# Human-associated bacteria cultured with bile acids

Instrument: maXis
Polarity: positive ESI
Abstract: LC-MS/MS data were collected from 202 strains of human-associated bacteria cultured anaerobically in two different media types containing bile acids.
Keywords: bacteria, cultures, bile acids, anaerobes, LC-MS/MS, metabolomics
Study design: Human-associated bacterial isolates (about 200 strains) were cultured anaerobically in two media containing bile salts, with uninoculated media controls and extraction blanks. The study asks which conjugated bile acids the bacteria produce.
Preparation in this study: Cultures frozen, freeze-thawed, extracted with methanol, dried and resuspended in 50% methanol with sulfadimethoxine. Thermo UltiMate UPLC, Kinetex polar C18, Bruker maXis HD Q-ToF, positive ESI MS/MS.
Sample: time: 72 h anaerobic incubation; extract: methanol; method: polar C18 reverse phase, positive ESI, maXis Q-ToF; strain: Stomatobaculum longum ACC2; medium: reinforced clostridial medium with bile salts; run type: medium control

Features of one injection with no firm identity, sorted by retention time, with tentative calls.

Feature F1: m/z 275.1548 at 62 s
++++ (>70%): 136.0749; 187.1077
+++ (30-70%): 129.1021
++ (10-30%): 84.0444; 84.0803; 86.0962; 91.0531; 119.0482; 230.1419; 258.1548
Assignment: Low-mass fragments fit 86.0962 C5H12N+, 84.0803 C5H10N+, 84.0444 C4H6NO+. No confident formula. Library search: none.

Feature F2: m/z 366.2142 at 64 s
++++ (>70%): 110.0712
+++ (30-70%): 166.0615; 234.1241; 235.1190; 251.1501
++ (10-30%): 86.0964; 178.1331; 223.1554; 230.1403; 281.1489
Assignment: [M+H]+ of C17H27N5O4; a weak lead is CCC(C)C(N)C(=O)NC(Cc1cnc[nH]1)C(=O)N1CCCC1C(=O)O or something close to it.
Candidates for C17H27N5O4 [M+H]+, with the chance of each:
- 0.30 CC(C)CC(N)C(=O)NC(Cc1cnc[nH]1)C(=O)N1CCCC1C(=O)O
- 0.20 CCC(C)C(N)C(=O)NC(Cc1cnc[nH]1)C(=O)N1CCCC1C(=O)O
- 0.50 none of these
Fragment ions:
- m/z 281.1489 C14H21N2O4+ loss of C3H7N3
- m/z 251.1501 C12H19N4O2+
- m/z 235.1190 C11H15N4O2+
- m/z 234.1241 C12H16N3O2+
- m/z 230.1403 C12H16N5+
- m/z 223.1554 C11H19N4O+
- m/z 178.1331 C10H16N3+
- m/z 166.0615 C7H8N3O2+
- m/z 110.0712 C5H8N3+
- m/z 86.0964 C5H12N+

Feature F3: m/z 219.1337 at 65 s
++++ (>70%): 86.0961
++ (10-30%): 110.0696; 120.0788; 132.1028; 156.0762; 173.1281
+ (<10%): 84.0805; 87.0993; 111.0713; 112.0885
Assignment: Likely formula C9H18N2O4 ([M+H]+, ion C9H19N2O4+). Class: Carboxylic acids and derivatives.
Candidates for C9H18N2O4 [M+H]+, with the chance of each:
- 0.06 Serylleucine, CC(C)CC(NC(=O)C(N)CO)C(=O)O
- 0.04 CC(C)CC(NC(=O)C(O)CN)C(=O)O
- 0.90 none of these
Fragment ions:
- m/z 173.1281 C8H17N2O2+ loss of CH2O2
- m/z 132.1028 C6H14NO2+ loss of C3H5NO2
- m/z 86.0961 C5H12N+
- m/z 84.0805 C5H10N+

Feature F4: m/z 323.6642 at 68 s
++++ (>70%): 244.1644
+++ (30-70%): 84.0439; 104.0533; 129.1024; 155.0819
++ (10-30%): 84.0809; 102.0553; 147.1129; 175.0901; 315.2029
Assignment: Low-mass fragments fit 102.0553 C4H8NO2+, 84.0809 C5H10N+, 84.0439 C4H6NO+. No confident formula. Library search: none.

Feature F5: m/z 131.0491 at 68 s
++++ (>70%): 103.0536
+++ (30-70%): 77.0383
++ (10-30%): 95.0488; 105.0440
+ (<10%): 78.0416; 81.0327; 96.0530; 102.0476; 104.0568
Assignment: The ion is C9H7O+. This scan alone may not settle the call.
Fragment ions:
- m/z 103.0536 C8H7+ loss of CO
- m/z 77.0383 C6H5+ loss of C3H2O

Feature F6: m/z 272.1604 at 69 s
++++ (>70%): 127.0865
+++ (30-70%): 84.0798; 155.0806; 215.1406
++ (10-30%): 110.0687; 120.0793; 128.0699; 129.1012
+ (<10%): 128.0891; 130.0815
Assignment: The ion is C12H22N3O4+. This scan alone may not settle the call.
Candidates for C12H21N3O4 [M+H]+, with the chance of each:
- 0.20 Gly-Pro-Val, CC(C)C(NC(=O)C1CCCN1C(=O)CN)C(=O)O
- 0.80 none of these
Fragment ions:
- m/z 155.0806 C7H11N2O2+
- m/z 128.0699 C6H10NO2+
- m/z 127.0865 C6H11N2O+

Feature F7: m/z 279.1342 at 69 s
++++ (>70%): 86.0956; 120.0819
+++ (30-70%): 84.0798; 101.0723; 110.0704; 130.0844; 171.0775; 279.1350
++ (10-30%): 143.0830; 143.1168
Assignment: Tentative composition C14H19N2O4+. This scan alone may not settle the call.

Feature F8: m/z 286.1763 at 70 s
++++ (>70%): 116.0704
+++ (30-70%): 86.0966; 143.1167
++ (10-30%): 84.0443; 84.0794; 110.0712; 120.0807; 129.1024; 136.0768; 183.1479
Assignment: Likely formula C13H23N3O4 ([M+H]+, ion C13H24N3O4+). Class: Carboxylic acids and derivatives.
Candidates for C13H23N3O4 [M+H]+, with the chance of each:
- 0.21 CC(C)CC(N)C(=O)NCC(=O)N1CCCC1C(=O)O
- 0.14 Gly-Leu-Pro, CC(C)CC(NC(=O)CN)C(=O)N1CCCC1C(=O)O
- 0.09 Ile-Gly-Pro, CCC(C)C(N)C(=O)NCC(=O)N1CCCC1C(=O)O
- 0.09 Gly-Ile-Pro, CCC(C)C(NC(=O)CN)C(=O)N1CCCC1C(=O)O
- 0.04 Val-Ala-Pro, CC(NC(=O)C(N)C(C)C)C(=O)N1CCCC1C(=O)O
- 0.43 none of these
Fragment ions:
- m/z 120.0807 C8H10N+
- m/z 116.0704 C5H10NO2+
- m/z 110.0712 C5H8N3+
- m/z 86.0966 C5H12N+
- m/z 84.0443 C4H6NO+

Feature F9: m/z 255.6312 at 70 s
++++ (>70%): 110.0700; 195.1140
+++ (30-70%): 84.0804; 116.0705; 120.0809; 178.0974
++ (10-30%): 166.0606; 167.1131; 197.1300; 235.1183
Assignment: No confident formula. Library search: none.

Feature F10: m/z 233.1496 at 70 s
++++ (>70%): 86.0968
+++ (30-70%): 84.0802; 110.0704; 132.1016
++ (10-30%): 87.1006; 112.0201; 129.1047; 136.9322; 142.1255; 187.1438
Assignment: Likely formula C10H20N2O4 ([M+H]+, ion C10H21N2O4+). Class: Carboxylic acids and derivatives.
Fragment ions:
- m/z 187.1438 C9H19N2O2+ loss of CH2O2
- m/z 132.1016 C6H14NO2+
- m/z 86.0968 C5H12N+
- m/z 84.0802 C5H10N+

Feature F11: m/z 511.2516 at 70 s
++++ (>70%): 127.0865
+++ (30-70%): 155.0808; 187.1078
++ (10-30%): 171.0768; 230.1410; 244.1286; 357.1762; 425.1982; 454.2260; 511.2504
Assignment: [M+H]+ of C22H34N6O8; a weak lead is CC(NC(=O)C1CCCN1C(=O)CNC(=O)C1CC(O)CN1C(=O)C1CCCN1C(=O)CN)C(=O)O or something close to it. Class: Polypeptides.
Candidates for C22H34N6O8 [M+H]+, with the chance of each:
- 0.53 CC(NC(=O)C1CCCN1C(=O)CNC(=O)C1CC(O)CN1C(=O)C1CCCN1C(=O)CN)C(=O)O
- 0.47 none of these
Fragment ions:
- m/z 511.2504 precursor
- m/z 357.1762 C15H25N4O6+
- m/z 244.1286 C10H18N3O4+
- m/z 187.1078 C8H15N2O3+
- m/z 171.0768 C7H11N2O3+
- m/z 155.0808 C7H11N2O2+
- m/z 127.0865 C6H11N2O+

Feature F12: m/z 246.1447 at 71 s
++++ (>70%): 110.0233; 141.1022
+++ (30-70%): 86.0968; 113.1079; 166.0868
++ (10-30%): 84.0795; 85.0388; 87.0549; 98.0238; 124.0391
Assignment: [M+H]+ of C10H19N3O4; a weak lead is Asn-Leu, CC(C)CC(NC(=O)C(N)CC(N)=O)C(=O)O or something close to it. Class: Carboxylic acids and derivatives.
Candidates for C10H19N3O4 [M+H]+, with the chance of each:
- 0.61 Asn-Leu, CC(C)CC(NC(=O)C(N)CC(N)=O)C(=O)O
- 0.04 Asparaginyl-Isoleucine, CCC(C)C(NC(=O)C(N)CC(N)=O)C(=O)O
- 0.35 none of these
Fragment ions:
- m/z 166.0868 C9H12NO2+ loss of CH8N2O2
- m/z 141.1022 C7H13N2O+
- m/z 124.0391 C6H6NO2+
- m/z 113.1079 C6H13N2+
- m/z 110.0233 C5H4NO2+
- m/z 98.0238 C4H4NO2+
- m/z 87.0549 C3H7N2O+
- m/z 86.0968 C5H12N+
- m/z 85.0388 C3H5N2O+

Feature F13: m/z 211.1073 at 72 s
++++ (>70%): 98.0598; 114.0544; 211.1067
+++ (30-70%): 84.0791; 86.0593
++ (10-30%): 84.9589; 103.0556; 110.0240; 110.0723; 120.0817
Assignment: [M+H]+ of C10H14N2O3; a weak lead is Cyclic-Pro-hyp, O=C1C2CC(O)CN2C(=O)C2CCCN12 or something close to it. Class: Carboxylic acids and derivatives.
Candidates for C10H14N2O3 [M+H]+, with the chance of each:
- 0.60 Cyclic-Pro-hyp, O=C1C2CC(O)CN2C(=O)C2CCCN12
- 0.40 none of these
Fragment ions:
- m/z 211.1067 precursor
- m/z 120.0817 C8H10N+ loss of C2H5NO3
- m/z 114.0544 C5H8NO2+ loss of C5H7NO
- m/z 110.0240 C5H4NO2+
- m/z 98.0598 C5H8NO+
- m/z 86.0593 C4H8NO+

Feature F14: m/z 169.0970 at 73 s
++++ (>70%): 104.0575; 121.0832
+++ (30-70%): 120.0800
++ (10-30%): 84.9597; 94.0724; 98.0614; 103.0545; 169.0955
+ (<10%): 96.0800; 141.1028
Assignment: Tentative composition C8H13N2O2+.

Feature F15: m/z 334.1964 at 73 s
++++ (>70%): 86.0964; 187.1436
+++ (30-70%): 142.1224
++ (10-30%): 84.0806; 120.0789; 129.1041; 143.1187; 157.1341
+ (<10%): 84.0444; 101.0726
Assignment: Likely formula C14H27N3O6 ([M+H]+, ion C14H28N3O6+). This scan alone may not settle the call.
Fragment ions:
- m/z 187.1436 C9H19N2O2+
- m/z 157.1341 C8H17N2O+
- m/z 143.1187 C7H15N2O+
- m/z 142.1224 C8H16NO+
- m/z 86.0964 C5H12N+
- m/z 84.0806 C5H10N+
- m/z 84.0444 C4H6NO+

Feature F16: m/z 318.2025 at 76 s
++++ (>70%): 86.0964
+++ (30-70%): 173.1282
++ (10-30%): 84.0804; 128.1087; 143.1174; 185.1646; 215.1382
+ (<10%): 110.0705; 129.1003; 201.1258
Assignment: Likely formula C14H27N3O5 ([M+H]+, ion C14H28N3O5+).
Candidates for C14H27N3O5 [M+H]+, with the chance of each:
- 0.07 Val-Leu-Ser, CC(C)CC(NC(=O)C(N)C(C)C)C(=O)NC(CO)C(=O)O
- 0.04 Leu-Ser-Val, CC(C)CC(N)C(=O)NC(CO)C(=O)NC(C(=O)O)C(C)C
- 0.04 Ser-Leu-Val, CC(C)CC(NC(=O)C(N)CO)C(=O)NC(C(=O)O)C(C)C
- 0.03 Val-Ile-Ser, CCC(C)C(NC(=O)C(N)C(C)C)C(=O)NC(CO)C(=O)O
- 0.82 none of these
Fragment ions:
- m/z 215.1382 C10H19N2O3+
- m/z 185.1646 C10H21N2O+
- m/z 173.1282 C8H17N2O2+
- m/z 143.1174 C7H15N2O+
- m/z 110.0705 C5H8N3+
- m/z 86.0964 C5H12N+
- m/z 84.0804 C5H10N+

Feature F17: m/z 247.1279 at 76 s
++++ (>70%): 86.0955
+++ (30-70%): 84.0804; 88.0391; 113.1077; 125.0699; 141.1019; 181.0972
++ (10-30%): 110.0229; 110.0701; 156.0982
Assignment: [M+H]+ of C10H18N2O5; a weak lead is aspartylleucine, CC(C)CC(NC(=O)C(N)CC(=O)O)C(=O)O or something close to it. Class: Carboxylic acids and derivatives.
Candidates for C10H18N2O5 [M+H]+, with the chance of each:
- 0.56 aspartylleucine, CC(C)CC(NC(=O)C(N)CC(=O)O)C(=O)O
- 0.04 Asp-Ile, CCC(C)C(NC(=O)C(N)CC(=O)O)C(=O)O
- 0.40 none of these
Fragment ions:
- m/z 181.0972 C9H13N2O2+ loss of CH6O3
- m/z 141.1019 C7H13N2O+
- m/z 113.1077 C6H13N2+
- m/z 110.0229 C5H4NO2+
- m/z 88.0391 C3H6NO2+
- m/z 86.0955 C5H12N+
- m/z 84.0804 C5H10N+

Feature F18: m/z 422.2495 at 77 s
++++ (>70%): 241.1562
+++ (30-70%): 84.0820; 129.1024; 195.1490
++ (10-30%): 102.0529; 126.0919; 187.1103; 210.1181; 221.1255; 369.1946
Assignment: Likely formula C18H35N3O8 ([M+H]+, ion C18H36N3O8+). Class: Carboxylic acids and derivatives. This scan alone may not settle the call.
Fragment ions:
- m/z 241.1562 C15H19N3+•
- m/z 195.1490 C11H19N2O+
- m/z 187.1103 C11H13N3+•
- m/z 126.0919 C7H12NO+

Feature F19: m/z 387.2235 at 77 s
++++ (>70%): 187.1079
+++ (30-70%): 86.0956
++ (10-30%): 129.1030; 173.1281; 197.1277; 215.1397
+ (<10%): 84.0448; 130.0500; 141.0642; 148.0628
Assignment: Tentative composition C17H31N4O6+.
Fragment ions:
- m/z 215.1397 C10H19N2O3+
- m/z 197.1277 C10H17N2O2+
- m/z 187.1079 C8H15N2O3+
- m/z 173.1281 C8H17N2O2+
- m/z 130.0500 C5H8NO3+
- m/z 86.0956 C5H12N+
- m/z 84.0448 C4H6NO+

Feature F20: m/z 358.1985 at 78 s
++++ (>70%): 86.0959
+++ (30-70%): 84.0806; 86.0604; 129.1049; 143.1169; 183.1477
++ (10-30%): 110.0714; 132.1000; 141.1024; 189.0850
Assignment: Tentative composition C16H28N3O6+. This scan alone may not settle the call.
Fragment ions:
- m/z 143.1169 C7H15N2O+
- m/z 141.1024 C7H13N2O+
- m/z 110.0714 C5H8N3+
- m/z 86.0959 C5H12N+
- m/z 86.0604 C4H8NO+
- m/z 84.0806 C5H10N+

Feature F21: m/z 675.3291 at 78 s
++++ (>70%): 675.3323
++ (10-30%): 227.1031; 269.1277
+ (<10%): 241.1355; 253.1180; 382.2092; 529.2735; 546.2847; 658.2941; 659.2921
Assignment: Likely formula C27H46N8O12 ([M+H]+, ion C27H47N8O12+). This scan alone may not settle the call.
Candidates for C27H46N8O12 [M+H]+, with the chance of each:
- 0.12 CC(C)CC(NC(=O)C(CCC(=O)O)NC(=O)C(N)CCCN=C(N)N)C(=O)NC(CCC(=O)O)C(=O)NC(CCC(=O)O)C(=O)O
- 0.03 CCC(C)C(NC(=O)C(CCC(=O)O)NC(=O)C(N)CCCNC(=N)N)C(=O)NC(CCC(=O)O)C(=O)NC(CCC(=O)O)C(=O)O (in silico)
- 0.85 none of these
Fragment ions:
- m/z 675.3323 precursor
- m/z 529.2735 C21H37N8O8+
- m/z 269.1277 C16H17N2O2+
- m/z 253.1180 C12H17N2O4+

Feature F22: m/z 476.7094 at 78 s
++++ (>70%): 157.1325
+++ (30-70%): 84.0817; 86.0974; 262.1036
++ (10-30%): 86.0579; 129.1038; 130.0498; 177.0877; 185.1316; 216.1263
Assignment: Low-mass fragments fit 130.0498 C5H8NO3+, 84.0817 C5H10N+. No confident formula. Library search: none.

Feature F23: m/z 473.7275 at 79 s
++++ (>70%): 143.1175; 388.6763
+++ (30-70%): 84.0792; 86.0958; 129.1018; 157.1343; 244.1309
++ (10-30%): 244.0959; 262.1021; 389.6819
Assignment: Low-mass fragments fit 157.1343 C8H17N2O+, 86.0958 C5H12N+. No confident formula. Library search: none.

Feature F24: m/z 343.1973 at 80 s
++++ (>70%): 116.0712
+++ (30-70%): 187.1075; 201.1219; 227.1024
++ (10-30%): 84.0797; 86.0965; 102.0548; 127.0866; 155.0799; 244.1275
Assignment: Likely formula C15H26N4O5 ([M+H]+, ion C15H27N4O5+).
Fragment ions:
- m/z 227.1024 C10H15N2O4+
- m/z 187.1075 C8H15N2O3+
- m/z 127.0866 C6H11N2O+
- m/z 116.0712 C5H10NO2+
- m/z 102.0548 C4H8NO2+
- m/z 86.0965 C5H12N+

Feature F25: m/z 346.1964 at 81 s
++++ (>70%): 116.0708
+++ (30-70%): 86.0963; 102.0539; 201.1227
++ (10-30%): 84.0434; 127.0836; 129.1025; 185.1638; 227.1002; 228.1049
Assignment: Likely formula C15H27N3O6 ([M+H]+, ion C15H28N3O6+).
Fragment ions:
- m/z 201.1227 C9H17N2O3+
- m/z 185.1638 C10H21N2O+
- m/z 116.0708 C5H10NO2+
- m/z 102.0539 C4H8NO2+
- m/z 86.0963 C5H12N+
- m/z 84.0434 C4H6NO+

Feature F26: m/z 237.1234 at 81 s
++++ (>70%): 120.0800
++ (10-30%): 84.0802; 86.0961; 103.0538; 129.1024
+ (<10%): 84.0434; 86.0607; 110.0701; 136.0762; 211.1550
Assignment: Likely formula C12H16N2O3 ([M+H]+, ion C12H17N2O3+). Class: Carboxylic acids and derivatives.
Fragment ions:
- m/z 136.0762 C8H10NO+
- m/z 120.0800 C8H10N+
- m/z 103.0538 C8H7+
- m/z 86.0961 C5H12N+
- m/z 86.0607 C4H8NO+
- m/z 84.0802 C5H10N+
- m/z 84.0434 C4H6NO+

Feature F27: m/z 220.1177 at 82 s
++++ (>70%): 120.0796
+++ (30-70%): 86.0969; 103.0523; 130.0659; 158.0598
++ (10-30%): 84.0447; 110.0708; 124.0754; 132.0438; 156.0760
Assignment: The ion is C9H18NO5+. This scan alone may not settle the call.

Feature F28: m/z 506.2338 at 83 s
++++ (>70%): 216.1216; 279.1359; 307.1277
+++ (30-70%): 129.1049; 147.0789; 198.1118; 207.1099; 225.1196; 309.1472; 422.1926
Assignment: Tentative composition C21H36N3O11+. This scan alone may not settle the call.
Fragment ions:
- m/z 422.1926 C20H28N3O7+ loss of CH8O4
- m/z 198.1118 C10H16NO3+
- m/z 147.0789 C8H9N3+•

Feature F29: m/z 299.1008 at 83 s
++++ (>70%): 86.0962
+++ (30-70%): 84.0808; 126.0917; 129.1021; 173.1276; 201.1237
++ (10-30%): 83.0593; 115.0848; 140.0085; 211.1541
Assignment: Precursor loses H3PO4 to 201.1237. Low-mass fragments fit 126.0917 C7H12NO+, 86.0962 C5H12N+, 84.0808 C5H10N+. No confident formula. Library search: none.

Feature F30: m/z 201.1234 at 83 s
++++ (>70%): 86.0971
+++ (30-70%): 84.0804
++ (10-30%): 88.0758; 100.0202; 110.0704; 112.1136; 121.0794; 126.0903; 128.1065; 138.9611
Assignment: Likely formula C9H16N2O3 ([M+H]+, ion C9H17N2O3+).
Candidates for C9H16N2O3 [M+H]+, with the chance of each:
- 0.07 CC(C)CC1N=C(O)C(CO)N=C1O
- 0.04 CCN1C(=O)N(CCO)C(=O)C1(C)C (in silico)
- 0.89 none of these
Fragment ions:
- m/z 128.1065 C7H14NO+ loss of C2H3NO2
- m/z 126.0903 C7H12NO+ loss of C2H5NO2
- m/z 88.0758 C4H10NO+
- m/z 86.0971 C5H12N+
- m/z 84.0804 C5H10N+
